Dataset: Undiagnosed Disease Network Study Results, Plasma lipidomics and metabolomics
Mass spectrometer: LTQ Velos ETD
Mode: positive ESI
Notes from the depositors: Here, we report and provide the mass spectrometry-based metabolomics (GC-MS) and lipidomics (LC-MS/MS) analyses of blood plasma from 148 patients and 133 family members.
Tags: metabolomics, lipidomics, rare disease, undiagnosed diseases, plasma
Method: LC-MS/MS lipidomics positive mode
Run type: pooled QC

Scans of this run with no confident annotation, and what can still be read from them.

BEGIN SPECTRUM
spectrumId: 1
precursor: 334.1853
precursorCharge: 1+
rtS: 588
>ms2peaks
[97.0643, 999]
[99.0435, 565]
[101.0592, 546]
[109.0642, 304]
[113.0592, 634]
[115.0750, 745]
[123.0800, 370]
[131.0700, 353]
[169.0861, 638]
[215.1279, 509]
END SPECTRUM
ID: Ion C15H28NO7+, likely [M+NH4]+ of C15H24O7; structure open. This scan alone may not settle the call. Confidence 0.75.
Annotated peaks: 97.0643: C6H9O+ | 99.0435: C5H7O2+ | 101.0592: C5H9O2+ | 109.0642: C7H9O+ | 113.0592: C6H9O2+ | 115.0750: C6H11O2+ | 123.0800: C8H11O+ | 131.0700: C6H11O3+ | 169.0861: C9H13O3+ (C6H15NO4 lost) | 215.1279: C11H19O4+ (C4H9NO3 lost)

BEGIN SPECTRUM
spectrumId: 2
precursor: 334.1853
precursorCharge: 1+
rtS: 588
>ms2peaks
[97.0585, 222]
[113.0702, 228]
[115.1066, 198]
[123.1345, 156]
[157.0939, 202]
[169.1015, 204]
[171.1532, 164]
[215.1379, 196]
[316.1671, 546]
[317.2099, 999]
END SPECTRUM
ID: Ion formula C15H28NO7+; adduct and structure open. This scan alone may not settle the call. Some main peaks are unassigned, so the spectrum may be mixed.

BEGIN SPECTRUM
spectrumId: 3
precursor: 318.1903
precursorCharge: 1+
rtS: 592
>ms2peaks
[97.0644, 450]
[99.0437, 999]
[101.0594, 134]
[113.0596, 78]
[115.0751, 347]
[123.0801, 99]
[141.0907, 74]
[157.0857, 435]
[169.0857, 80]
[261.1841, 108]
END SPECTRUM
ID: Ion C15H28NO6+, likely [M+NH4]+ of C15H24O6; structure open. Confidence 0.87.
Annotated peaks: 97.0644: C6H9O+ | 99.0437: C5H7O2+ | 101.0594: C5H9O2+ | 113.0596: C6H9O2+ | 115.0751: C6H11O2+ | 123.0801: C8H11O+ (C7H17NO5 lost) | 141.0907: C8H13O2+ (C7H15NO4 lost) | 157.0857: C8H13O3+ (C7H15NO3 lost) | 169.0857: C9H13O3+ (C6H15NO3 lost)
Ranked candidates for C15H24O6 [M+NH4]+: CC=COC1C(C2COC(C)(C)O2)OC2OC(C)(C)OC21, p=11% | something else, p=89%

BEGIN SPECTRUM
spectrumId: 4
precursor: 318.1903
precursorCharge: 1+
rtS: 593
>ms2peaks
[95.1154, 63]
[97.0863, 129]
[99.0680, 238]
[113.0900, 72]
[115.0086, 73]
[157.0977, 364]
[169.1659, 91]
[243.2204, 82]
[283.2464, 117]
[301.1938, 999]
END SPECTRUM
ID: Ion formula C15H28NO6+; adduct and structure open. This scan alone may not settle the call. Some main peaks are unassigned, so the spectrum may be mixed.

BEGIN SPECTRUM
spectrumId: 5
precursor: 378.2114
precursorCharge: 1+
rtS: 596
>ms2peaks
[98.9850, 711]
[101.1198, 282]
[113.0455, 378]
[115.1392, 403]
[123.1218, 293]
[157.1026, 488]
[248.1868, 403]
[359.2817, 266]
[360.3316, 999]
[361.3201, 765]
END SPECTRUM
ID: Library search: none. No formula scored well.

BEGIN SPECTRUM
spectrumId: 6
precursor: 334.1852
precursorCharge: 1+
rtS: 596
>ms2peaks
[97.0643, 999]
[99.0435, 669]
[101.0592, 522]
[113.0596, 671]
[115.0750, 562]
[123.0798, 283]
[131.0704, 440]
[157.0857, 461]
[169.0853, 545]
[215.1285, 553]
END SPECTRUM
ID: Ion C15H28NO7+, likely [M+NH4]+ of C15H24O7; structure open. This scan alone may not settle the call. Confidence 0.73.
Annotated peaks: 97.0643: C6H9O+ | 99.0435: C5H7O2+ | 101.0592: C5H9O2+ | 113.0596: C6H9O2+ | 115.0750: C6H11O2+ | 123.0798: C8H11O+ | 131.0704: C6H11O3+ | 157.0857: C8H13O3+ (C7H15NO4 lost) | 169.0853: C9H13O3+ (C6H15NO4 lost)

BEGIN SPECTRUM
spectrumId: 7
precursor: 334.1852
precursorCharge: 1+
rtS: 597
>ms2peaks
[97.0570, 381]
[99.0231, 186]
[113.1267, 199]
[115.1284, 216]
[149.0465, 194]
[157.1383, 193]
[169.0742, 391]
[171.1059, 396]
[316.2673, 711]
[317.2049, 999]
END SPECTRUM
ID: Ion formula C15H28NO7+; adduct and structure open. This scan alone may not settle the call.

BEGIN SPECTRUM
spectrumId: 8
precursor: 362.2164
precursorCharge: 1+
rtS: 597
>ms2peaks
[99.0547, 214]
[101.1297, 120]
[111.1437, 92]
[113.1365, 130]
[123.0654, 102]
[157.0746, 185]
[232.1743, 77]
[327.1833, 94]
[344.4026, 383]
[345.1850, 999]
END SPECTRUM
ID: Ion formula C17H32NO7+; adduct and structure open. This scan alone may not settle the call.

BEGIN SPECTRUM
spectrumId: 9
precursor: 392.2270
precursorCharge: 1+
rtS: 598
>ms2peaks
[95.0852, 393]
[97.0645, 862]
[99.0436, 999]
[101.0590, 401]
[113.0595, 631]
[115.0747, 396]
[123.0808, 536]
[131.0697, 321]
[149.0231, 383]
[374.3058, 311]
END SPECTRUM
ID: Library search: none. Candidate ion formulas, none certain: C18H34NO8+ 0.57. If right, neutral C18H30O8, [M+NH4]+. Under C18H34NO8+: main product ions: 149.0231 C8H5O3+, 131.0697 C6H11O3+, 123.0808 C8H11O+, 115.0747 C6H11O2+, 113.0595 C6H9O2+, 101.0590 C5H9O2+, 99.0436 C5H7O2+, 97.0645 C6H9O+, 95.0852 C7H11+.

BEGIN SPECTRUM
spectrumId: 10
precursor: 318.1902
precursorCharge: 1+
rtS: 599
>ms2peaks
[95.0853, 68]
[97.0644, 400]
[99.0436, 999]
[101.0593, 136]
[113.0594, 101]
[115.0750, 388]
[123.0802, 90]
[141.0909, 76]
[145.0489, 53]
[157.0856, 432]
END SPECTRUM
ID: Ion C15H28NO6+, likely [M+NH4]+ of C15H24O6; structure open. Confidence 0.87.
Annotated peaks: 95.0853: C7H11+ | 97.0644: C6H9O+ | 99.0436: C5H7O2+ | 101.0593: C5H9O2+ | 113.0594: C6H9O2+ | 115.0750: C6H11O2+ | 123.0802: C8H11O+ (C7H17NO5 lost) | 141.0909: C8H13O2+ (C7H15NO4 lost) | 145.0489: C6H9O4+ (C9H19NO2 lost) | 157.0856: C8H13O3+ (C7H15NO3 lost)
Ranked candidates for C15H24O6 [M+NH4]+: CC=COC1C(C2COC(C)(C)O2)OC2OC(C)(C)OC21, p=11% | something else, p=89%

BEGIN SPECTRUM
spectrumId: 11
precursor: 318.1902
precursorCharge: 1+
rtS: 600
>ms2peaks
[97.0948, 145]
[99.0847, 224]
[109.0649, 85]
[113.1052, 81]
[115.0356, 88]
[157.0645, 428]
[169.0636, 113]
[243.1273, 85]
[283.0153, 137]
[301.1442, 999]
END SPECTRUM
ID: Ion formula C15H28NO6+; adduct and structure open. This scan alone may not settle the call. Some main peaks are unassigned, so the spectrum may be mixed.

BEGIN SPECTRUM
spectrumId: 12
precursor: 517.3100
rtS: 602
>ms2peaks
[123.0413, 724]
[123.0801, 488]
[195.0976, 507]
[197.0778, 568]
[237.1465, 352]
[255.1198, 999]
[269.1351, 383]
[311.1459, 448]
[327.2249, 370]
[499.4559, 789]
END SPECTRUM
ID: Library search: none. No formula scored well. By mass alone: 123.0801 C8H11O+.

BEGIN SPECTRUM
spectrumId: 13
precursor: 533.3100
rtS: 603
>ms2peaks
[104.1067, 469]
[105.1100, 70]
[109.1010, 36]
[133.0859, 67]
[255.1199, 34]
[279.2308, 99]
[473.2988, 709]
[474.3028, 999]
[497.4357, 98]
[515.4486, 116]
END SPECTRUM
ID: Ion formula probably C30H45O8+. This scan alone may not settle the call. Some main peaks are unassigned, so the spectrum may be mixed.

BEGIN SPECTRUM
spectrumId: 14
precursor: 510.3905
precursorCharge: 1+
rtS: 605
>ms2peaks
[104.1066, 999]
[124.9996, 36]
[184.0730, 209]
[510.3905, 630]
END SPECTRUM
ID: Probably LPC O-18:0, C26H56NO6P, as [M+H]+. Confidence 0.75.
Annotated peaks: 104.1066: C5H14NO+ | 184.0730: C5H15NO4P+ | 510.3905: C26H57NO6P+ (precursor)

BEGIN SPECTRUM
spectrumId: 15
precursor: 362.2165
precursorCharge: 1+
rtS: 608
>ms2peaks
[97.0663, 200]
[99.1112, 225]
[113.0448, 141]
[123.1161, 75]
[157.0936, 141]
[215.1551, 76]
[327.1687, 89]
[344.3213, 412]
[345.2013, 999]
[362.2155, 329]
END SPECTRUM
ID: Ion formula C17H32NO7+; adduct and structure open. This scan alone may not settle the call.

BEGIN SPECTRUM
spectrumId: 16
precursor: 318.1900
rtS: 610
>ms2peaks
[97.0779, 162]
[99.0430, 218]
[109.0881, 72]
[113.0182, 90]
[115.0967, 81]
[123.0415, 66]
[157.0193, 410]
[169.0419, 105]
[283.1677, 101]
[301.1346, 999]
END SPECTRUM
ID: Ion formula C15H28NO6+; adduct and structure open. This scan alone may not settle the call. Some main peaks are unassigned, so the spectrum may be mixed.

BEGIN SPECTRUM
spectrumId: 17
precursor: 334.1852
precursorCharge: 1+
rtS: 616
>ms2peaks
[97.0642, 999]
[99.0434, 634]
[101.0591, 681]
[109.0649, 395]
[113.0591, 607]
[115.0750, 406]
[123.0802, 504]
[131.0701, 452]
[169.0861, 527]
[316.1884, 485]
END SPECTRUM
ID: Ion C15H28NO7+, likely [M+NH4]+ of C15H24O7; structure open. This scan alone may not settle the call. Confidence 0.73.
Annotated peaks: 97.0642: C6H9O+ | 99.0434: C5H7O2+ | 101.0591: C5H9O2+ | 109.0649: C7H9O+ | 113.0591: C6H9O2+ | 115.0750: C6H11O2+ | 123.0802: C8H11O+ | 131.0701: C6H11O3+ | 169.0861: C9H13O3+ (C6H15NO4 lost)

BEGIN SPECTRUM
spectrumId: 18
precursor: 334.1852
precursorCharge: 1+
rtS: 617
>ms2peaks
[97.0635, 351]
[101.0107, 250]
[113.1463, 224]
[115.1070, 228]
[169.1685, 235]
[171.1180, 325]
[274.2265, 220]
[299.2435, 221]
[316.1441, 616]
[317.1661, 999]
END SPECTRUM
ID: Ion formula C15H28NO7+; adduct and structure open. This scan alone may not settle the call. Some main peaks are unassigned, so the spectrum may be mixed.

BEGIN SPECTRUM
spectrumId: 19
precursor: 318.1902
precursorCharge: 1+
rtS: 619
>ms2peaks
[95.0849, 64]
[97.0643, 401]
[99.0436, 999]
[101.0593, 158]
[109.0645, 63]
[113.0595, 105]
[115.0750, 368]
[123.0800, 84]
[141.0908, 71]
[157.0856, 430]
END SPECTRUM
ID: Ion C15H28NO6+, likely [M+NH4]+ of C15H24O6; structure open. Confidence 0.88.
Annotated peaks: 95.0849: C7H11+ | 97.0643: C6H9O+ | 99.0436: C5H7O2+ | 101.0593: C5H9O2+ | 109.0645: C7H9O+ | 113.0595: C6H9O2+ | 115.0750: C6H11O2+ | 123.0800: C8H11O+ (C7H17NO5 lost) | 141.0908: C8H13O2+ (C7H15NO4 lost) | 157.0856: C8H13O3+ (C7H15NO3 lost)
Ranked candidates for C15H24O6 [M+NH4]+: CC=COC1C(C2COC(C)(C)O2)OC2OC(C)(C)OC21, p=11% | something else, p=89%

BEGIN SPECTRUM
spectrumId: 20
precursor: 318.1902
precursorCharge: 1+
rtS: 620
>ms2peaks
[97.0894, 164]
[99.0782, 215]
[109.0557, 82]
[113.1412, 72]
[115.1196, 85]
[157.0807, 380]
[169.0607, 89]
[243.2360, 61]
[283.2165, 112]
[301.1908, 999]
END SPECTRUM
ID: Ion formula C15H28NO6+; adduct and structure open. This scan alone may not settle the call.

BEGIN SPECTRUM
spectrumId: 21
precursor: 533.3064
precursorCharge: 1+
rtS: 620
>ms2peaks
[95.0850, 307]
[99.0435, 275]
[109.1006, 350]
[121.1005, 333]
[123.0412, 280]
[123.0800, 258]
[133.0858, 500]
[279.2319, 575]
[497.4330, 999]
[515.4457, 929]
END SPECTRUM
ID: Ion formula probably C28H46NaO8+. This scan alone may not settle the call. Confidence 0.78.
Annotated peaks: 95.0850: C7H11+ | 99.0435: C5H7O2+ | 109.1006: C8H13+ | 121.1005: C9H13+ | 123.0412: C5H8NaO2+ | 123.0800: C8H11O+ | 279.2319: C18H31O2+

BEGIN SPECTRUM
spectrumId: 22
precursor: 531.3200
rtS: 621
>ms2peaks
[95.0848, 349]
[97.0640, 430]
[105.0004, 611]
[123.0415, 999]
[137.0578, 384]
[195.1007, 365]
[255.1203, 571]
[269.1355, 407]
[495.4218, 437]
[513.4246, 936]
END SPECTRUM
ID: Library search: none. No formula scored well. By mass alone: 95.0848 C7H11+.

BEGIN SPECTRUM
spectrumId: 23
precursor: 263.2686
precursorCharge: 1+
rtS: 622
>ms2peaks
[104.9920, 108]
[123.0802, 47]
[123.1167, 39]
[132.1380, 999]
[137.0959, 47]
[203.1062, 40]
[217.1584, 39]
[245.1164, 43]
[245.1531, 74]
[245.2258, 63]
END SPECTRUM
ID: Ion formula probably C14H35N2O2+. Confidence 0.74.
Annotated peaks: 132.1380: C7H18NO+ (C7H17NO lost)

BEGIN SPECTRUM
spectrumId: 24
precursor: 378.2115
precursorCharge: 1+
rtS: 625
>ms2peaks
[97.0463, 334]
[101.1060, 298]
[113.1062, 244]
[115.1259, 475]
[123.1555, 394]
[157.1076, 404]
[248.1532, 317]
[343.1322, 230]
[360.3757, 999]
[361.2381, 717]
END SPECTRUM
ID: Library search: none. No formula scored well. By mass alone: 157.1076 C6H13N4O+.

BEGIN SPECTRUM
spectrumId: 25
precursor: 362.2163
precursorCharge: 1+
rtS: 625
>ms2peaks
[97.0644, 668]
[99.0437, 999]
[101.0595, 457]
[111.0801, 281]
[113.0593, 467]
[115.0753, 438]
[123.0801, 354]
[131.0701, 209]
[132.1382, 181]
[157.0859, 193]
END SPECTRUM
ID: Ion C17H32NO7+, likely [M+NH4]+ of C17H28O7; structure open. Confidence 0.80.
Annotated peaks: 97.0644: C6H9O+ | 99.0437: C5H7O2+ | 101.0595: C5H9O2+ | 111.0801: C7H11O+ | 113.0593: C6H9O2+ | 115.0753: C6H11O2+ | 123.0801: C8H11O+ | 131.0701: C6H11O3+ | 157.0859: C8H13O3+

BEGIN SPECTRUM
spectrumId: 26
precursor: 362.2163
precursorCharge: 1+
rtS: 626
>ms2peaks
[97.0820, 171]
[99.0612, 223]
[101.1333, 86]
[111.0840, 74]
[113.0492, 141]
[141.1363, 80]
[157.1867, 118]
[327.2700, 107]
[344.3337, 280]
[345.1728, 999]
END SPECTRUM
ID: Ion formula C17H32NO7+; adduct and structure open. This scan alone may not settle the call. Some main peaks are unassigned, so the spectrum may be mixed.

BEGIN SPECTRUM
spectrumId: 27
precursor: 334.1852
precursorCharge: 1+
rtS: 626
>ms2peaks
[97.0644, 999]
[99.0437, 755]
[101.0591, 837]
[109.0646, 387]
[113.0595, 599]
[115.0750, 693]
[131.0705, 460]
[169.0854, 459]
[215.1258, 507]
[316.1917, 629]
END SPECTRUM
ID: Ion formula probably C15H28NO7+. This spectrum alone may not be enough to confirm it. Confidence 0.79.
Annotated peaks: 97.0644: C6H9O+ | 99.0437: C5H7O2+ | 101.0591: C5H9O2+ | 109.0646: C7H9O+ | 113.0595: C6H9O2+ | 115.0750: C6H11O2+ | 131.0705: C6H11O3+ | 169.0854: C9H13O3+ (C6H15NO4 lost)

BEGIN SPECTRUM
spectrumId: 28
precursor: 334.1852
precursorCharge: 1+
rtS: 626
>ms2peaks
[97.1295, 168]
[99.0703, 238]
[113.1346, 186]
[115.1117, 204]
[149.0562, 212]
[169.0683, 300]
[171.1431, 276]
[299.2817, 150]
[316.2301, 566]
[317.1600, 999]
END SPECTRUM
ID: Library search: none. No formula scored well. Mass differences fit NH3 to 317.1600. By mass alone: 115.1117 C7H15O+.

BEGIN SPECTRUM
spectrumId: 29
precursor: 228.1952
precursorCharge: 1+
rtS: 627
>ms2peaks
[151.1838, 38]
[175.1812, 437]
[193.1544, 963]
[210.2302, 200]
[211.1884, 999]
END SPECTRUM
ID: Ion formula C13H26NO2+; adduct and structure open. This scan alone may not settle the call. Some main peaks are unassigned, so the spectrum may be mixed.

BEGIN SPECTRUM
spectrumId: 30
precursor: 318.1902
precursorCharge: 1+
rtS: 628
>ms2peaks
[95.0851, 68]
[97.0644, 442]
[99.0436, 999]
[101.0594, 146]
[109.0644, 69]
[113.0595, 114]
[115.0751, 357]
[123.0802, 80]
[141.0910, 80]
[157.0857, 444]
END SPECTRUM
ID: Ion C15H28NO6+, likely [M+NH4]+ of C15H24O6; structure open. Confidence 0.87.
Annotated peaks: 95.0851: C7H11+ | 97.0644: C6H9O+ | 99.0436: C5H7O2+ | 101.0594: C5H9O2+ | 109.0644: C7H9O+ | 113.0595: C6H9O2+ | 115.0751: C6H11O2+ | 123.0802: C8H11O+ (C7H17NO5 lost) | 141.0910: C8H13O2+ (C7H15NO4 lost) | 157.0857: C8H13O3+ (C7H15NO3 lost)
Ranked candidates for C15H24O6 [M+NH4]+: CC=COC1C(C2COC(C)(C)O2)OC2OC(C)(C)OC21, p=11% | something else, p=89%
